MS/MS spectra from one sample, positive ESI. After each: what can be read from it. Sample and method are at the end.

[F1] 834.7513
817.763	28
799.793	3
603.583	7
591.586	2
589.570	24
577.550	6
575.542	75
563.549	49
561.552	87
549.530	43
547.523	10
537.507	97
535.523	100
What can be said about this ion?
Tentative composition C52H100NO6+. A better scan would help confirm this. RT 27.4 min.

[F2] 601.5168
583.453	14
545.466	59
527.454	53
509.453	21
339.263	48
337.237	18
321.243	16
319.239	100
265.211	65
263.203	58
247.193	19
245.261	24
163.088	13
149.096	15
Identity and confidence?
Tentative composition C39H69O4+. A better scan would help confirm this. Much of the strong signal is not assigned to this ion. RT 27.7 min.

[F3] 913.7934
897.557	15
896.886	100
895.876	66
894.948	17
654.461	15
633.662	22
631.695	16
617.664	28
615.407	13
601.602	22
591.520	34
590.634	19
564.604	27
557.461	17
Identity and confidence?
Tentative composition C57H105N2O6+. This ion alone may not settle the call. RT 27.2 min.

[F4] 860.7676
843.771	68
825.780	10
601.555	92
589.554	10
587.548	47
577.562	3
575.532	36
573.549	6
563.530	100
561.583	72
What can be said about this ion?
Ion formula C54H102NO6+; adduct and structure open. A better scan would help confirm this. RT 27.4 min.

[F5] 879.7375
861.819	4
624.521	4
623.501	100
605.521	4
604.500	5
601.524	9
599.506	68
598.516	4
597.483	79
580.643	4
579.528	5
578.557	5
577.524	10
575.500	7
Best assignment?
C55H100NaO6+; most likely C55H100O6 as [M+Na]+. No structure assigned. Likely class: Glycerolipids. A better scan would help confirm this. Estimated probability 0.92. RT 27.7 min.

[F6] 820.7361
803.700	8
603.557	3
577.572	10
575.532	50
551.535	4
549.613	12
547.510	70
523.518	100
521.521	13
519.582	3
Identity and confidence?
Ion formula C51H98NO6+; adduct and structure open. A better scan would help confirm this. RT 27.3 min.

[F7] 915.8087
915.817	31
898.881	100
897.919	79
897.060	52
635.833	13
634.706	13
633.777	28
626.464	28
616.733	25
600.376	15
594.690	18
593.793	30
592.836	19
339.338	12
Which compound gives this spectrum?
Tentative composition C57H107N2O6+. This ion alone may not settle the call. Much of the strong signal is not assigned to this ion. RT 27.7 min.

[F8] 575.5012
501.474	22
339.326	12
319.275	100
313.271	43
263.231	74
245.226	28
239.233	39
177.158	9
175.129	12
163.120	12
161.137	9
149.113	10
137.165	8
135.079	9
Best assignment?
Tentative composition C37H67O4+. Much of the strong signal is not assigned to this ion. RT 27.3 min.

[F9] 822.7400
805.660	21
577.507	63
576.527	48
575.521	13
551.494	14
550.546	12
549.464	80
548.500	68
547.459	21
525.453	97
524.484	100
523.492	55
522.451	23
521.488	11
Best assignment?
Tentative composition C51H98NO6+. What was isolated is the M+2 isotope of that ion. RT 27.2 min.

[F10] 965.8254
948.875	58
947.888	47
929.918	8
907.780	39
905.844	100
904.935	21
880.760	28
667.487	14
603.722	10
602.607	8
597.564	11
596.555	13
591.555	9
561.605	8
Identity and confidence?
Tentative composition C61H109N2O6+. This ion alone may not settle the call. RT 27.5 min.

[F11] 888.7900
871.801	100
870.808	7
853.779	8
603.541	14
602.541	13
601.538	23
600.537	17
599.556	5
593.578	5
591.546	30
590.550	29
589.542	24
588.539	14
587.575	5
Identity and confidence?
Tentative composition C56H104NO6+. What was isolated is the M+2 isotope of that ion. RT 27.5 min.

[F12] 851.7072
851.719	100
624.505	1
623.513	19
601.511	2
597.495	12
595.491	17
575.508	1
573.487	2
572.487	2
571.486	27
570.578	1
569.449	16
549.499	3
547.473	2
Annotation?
Ion formula C53H96NaO6+; adduct and structure open. A better scan would help confirm this. RT 27.2 min.

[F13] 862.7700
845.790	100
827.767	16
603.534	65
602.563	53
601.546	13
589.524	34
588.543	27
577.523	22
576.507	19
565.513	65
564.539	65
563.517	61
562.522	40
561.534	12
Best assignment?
Tentative composition C54H102NO6+. What was isolated is the M+2 isotope of that ion. RT 27.5 min.

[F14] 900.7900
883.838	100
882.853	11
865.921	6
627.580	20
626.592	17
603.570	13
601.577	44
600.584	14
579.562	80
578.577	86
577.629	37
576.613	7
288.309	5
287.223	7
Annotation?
Tentative composition C57H104NO6+. What was isolated is the M+2 isotope of that ion. Estimated probability 0.70. RT 27.6 min.

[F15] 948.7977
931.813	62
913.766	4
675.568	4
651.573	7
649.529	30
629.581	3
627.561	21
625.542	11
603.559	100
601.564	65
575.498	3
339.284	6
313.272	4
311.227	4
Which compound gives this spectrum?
Ion formula C61H106NO6+; adduct and structure open. Likely class: Glycerolipids. A better scan would help confirm this. Estimated probability 0.93. RT 27.4 min.

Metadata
Species: Homo sapiens
MS platform: LTQ Velos ETD
Material: blood plasma
Clinical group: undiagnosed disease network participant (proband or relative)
Method: LC-MS/MS lipidomics positive mode
Data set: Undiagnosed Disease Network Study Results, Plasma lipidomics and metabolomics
